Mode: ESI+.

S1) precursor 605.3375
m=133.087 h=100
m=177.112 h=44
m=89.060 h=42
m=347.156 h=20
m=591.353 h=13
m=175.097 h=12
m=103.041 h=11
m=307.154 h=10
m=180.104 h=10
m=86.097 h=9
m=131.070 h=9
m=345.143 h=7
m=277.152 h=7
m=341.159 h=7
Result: Low-mass fragments fit 89.060 C4H9O2+, 86.097 C5H12N+. Possible markers: 89.060 (polyethylene glycol unit). Formula: undetermined. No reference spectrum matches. tR 237 s.

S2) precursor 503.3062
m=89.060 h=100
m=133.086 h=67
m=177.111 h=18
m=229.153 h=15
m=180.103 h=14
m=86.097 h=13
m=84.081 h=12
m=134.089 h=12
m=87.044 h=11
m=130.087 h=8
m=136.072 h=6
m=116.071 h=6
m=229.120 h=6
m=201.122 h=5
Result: Low-mass fragments fit 116.071 C5H10NO2+, 89.060 C4H9O2+, 87.044 C4H7O2+, 86.097 C5H12N+, 84.081 C5H10N+. Possible markers: 89.060 (polyethylene glycol unit). Formula: undetermined. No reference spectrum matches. tR 225 s.

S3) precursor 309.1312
m=234.087 h=100
m=309.132 h=40 "C14H22NaO6+ precursor"
m=235.093 h=15 "C11H16NaO4+ loss of C3H6O2"
m=307.151 h=13
m=219.063 h=13 "C10H12NaO4+ loss of C4H10O2"
m=123.083 h=11
m=189.052 h=10 "C9H10NaO3+"
m=181.083 h=9
m=253.142 h=7
m=123.042 h=7
m=251.088 h=7 "C11H16NaO5+ loss of C3H6O"
m=251.126 h=6
m=120.080 h=6
m=130.086 h=6
Result: Best ion formula, uncertain: C14H22NaO6+. Confidence 0.55. tR 213 s.

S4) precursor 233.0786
m=233.078 h=100 "C11H14NaO4+ precursor"
m=105.033 h=17
m=179.004 h=10
m=149.060 h=10 "C9H9O2+ loss of C2H5NaO2"
m=160.992 h=8
m=105.069 h=6
m=112.994 h=6
m=145.102 h=6
m=133.105 h=6
m=215.028 h=6
m=216.026 h=5
m=129.069 h=5
Result: Best ion formula, uncertain: C11H14NaO4+. Confidence 0.56. tR 251 s.
Possible structures for C11H14O4 [M+Na]+ (probability): 2-(2-Hydroxyethoxy)ethyl benzoate, O=C(OCCOCCO)c1ccccc1: 0.22; 2,2-dimethoxyethyl benzoate, COC(COC(=O)c1ccccc1)OC: 0.10; something else: 0.68

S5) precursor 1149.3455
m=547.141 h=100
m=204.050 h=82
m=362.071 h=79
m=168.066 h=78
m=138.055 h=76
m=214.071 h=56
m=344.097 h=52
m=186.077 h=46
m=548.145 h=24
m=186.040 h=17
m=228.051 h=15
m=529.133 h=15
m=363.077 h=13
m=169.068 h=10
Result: Best ion formula, uncertain: C50H60Cl2N10NaO16+. Another ion of the same compound would help confirm this. Confidence 0.62. tR 180 s.

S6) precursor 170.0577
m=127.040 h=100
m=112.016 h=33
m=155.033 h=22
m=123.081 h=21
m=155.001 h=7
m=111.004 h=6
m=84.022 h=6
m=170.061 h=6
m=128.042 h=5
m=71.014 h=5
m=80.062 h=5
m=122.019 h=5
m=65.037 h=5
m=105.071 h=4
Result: Formula candidates: C4H13NO4P+ (56% of fragment height). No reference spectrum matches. tR 204 s.

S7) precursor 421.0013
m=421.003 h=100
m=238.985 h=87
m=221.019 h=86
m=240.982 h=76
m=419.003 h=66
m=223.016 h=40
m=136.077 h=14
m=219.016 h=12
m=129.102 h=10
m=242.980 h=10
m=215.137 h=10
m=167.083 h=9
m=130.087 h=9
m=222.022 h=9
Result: Formula: undetermined. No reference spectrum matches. tR 178 s.

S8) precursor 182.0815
m=136.076 h=100 "C8H10NO+ loss of CH2O2"
m=123.079 h=28
m=91.056 h=19
m=137.078 h=18
m=93.069 h=8 "C7H9+ loss of C2H3NO3"
m=95.085 h=8 "C7H11+ loss of C2HNO3"
m=120.083 h=7
m=108.059 h=6
m=113.964 h=6
m=164.069 h=6
m=79.056 h=5 "C6H7+"
m=67.056 h=5
m=92.060 h=5
m=166.063 h=5
Result: Ion C9H12NO3+, likely [M+H]+ of C9H11NO3; structure open. Confidence 0.89. tR 237 s.

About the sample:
Organism or sample type: Homo sapiens
MS platform: maXis
Sample metadata: method: C18 RP-UHPLC, positive ESI, Bruker maXis Impact HD; material: feces (swab extract); extract: 90% ethanol, resuspended in 50% methanol
Study: feeding study
Keywords: human, fecal, swab wash test
Accession: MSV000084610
